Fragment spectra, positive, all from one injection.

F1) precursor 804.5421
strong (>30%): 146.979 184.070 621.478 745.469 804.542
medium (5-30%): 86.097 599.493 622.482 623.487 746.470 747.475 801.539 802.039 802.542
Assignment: Precursor loses C3H9N to 745.469. Small ions: 86.097 C5H12N+. No confident formula. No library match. Retention time: 556 s.

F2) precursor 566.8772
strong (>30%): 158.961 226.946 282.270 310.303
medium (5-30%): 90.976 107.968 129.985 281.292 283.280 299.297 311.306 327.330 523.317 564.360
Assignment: Reads as inorganic or metal-containing ion. Retention time: 580 s.

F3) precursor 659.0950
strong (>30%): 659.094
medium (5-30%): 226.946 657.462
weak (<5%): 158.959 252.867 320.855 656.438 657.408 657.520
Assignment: Reads as inorganic or metal-containing ion. Retention time: 582 s.

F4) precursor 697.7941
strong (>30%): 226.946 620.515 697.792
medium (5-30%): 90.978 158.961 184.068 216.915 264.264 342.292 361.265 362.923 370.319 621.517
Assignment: Reads as inorganic or metal-containing ion. Retention time: 605 s.

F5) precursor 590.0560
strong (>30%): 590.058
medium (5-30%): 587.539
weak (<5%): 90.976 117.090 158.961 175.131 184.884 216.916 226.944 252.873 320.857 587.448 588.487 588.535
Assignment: Reads as inorganic or metal-containing ion. Retention time: 611 s.

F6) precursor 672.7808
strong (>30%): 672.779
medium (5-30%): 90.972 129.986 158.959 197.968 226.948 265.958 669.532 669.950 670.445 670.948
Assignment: Reads as inorganic or metal-containing ion. Retention time: 624 s.

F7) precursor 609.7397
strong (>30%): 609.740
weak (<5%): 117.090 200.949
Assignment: Reads as inorganic or metal-containing ion. This scan alone may not settle the call. Retention time: 626 s.

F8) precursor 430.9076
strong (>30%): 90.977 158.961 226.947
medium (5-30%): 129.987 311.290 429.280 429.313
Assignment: Reads as inorganic or metal-containing ion. Retention time: 633 s.

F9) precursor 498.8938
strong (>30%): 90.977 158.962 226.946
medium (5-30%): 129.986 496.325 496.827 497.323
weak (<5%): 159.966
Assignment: Reads as inorganic or metal-containing ion. Retention time: 635 s.

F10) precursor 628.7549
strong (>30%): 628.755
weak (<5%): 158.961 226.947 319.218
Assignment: Reads as inorganic or metal-containing ion. Retention time: 637 s.

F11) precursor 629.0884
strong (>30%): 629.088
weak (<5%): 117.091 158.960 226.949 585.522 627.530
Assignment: Reads as inorganic or metal-containing ion. Retention time: 639 s.

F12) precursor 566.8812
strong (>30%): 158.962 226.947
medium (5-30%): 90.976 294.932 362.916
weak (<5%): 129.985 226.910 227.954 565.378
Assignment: Reads as inorganic or metal-containing ion. Retention time: 642 s.

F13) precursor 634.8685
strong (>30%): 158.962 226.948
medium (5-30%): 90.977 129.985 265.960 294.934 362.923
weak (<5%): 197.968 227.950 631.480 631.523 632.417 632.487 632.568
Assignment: Reads as inorganic or metal-containing ion. Retention time: 643 s.

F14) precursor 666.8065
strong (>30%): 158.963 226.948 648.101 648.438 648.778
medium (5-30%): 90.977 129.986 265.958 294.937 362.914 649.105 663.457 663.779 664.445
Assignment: Reads as inorganic or metal-containing ion. This scan alone may not settle the call. Retention time: 659 s.

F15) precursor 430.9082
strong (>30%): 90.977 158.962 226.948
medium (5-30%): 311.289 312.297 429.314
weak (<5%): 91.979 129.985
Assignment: Reads as inorganic or metal-containing ion. Retention time: 664 s.

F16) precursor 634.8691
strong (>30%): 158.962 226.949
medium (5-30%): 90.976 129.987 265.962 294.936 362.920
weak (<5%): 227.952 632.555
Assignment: Reads as inorganic or metal-containing ion. Retention time: 664 s.

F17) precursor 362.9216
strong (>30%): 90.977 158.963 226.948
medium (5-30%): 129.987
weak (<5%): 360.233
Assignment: Reads as inorganic or metal-containing ion. Retention time: 667 s.

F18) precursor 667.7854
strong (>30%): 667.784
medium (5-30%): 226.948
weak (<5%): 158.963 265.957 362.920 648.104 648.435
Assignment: Reads as inorganic or metal-containing ion. Retention time: 670 s.

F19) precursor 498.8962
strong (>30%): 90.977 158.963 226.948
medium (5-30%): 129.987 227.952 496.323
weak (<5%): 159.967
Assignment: Reads as inorganic or metal-containing ion. Retention time: 674 s.

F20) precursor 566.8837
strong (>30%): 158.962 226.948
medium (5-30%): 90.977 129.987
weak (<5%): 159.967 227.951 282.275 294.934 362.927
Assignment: Reads as inorganic or metal-containing ion. Retention time: 674 s.

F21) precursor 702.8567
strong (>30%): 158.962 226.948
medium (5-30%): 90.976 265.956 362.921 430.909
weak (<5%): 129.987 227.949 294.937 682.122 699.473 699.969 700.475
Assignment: Probably not a sample metabolite as such: salt cluster ion, C7H14O21P2Na9+. Retention time: 677 s.

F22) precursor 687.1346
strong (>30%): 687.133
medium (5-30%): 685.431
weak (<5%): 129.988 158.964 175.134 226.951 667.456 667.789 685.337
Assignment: Reads as inorganic or metal-containing ion. This scan alone may not settle the call. Retention time: 688 s.

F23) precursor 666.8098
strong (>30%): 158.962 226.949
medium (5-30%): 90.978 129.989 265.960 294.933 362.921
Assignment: Reads as inorganic or metal-containing ion. Retention time: 693 s.

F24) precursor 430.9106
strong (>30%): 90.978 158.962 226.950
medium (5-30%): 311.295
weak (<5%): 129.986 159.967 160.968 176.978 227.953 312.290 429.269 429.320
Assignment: Reads as inorganic or metal-containing ion. Retention time: 697 s.

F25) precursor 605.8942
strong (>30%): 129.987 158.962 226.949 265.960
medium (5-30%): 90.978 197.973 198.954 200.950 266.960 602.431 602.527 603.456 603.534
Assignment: Reads as inorganic or metal-containing ion. Retention time: 701 s.

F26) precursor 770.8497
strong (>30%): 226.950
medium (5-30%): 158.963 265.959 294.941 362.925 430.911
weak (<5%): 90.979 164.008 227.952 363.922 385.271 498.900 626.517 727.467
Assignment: Probably not a sample metabolite as such: salt cluster ion, C11H7O18F6Na10+. This scan alone may not settle the call. Retention time: 702 s.

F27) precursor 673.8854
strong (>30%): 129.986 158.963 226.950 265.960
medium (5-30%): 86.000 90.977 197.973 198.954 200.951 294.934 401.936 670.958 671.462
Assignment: Reads as inorganic or metal-containing ion. Retention time: 702 s.

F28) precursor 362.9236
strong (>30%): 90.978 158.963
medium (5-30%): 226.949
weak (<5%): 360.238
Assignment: Reads as inorganic or metal-containing ion. Retention time: 706 s.

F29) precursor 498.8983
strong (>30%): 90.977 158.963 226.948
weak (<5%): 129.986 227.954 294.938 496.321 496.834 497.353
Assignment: Probably not a sample metabolite as such: salt cluster ion, C7H3O10F6Na6+. Retention time: 707 s.

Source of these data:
Organism or sample type: Mus musculus
Mass spectrometer: impact
Preparation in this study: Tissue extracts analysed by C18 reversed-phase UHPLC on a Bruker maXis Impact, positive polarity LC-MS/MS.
Method: C18 RP-UHPLC positive maXis Impact
Material: uterus
Treatment: Trichomonas colonization
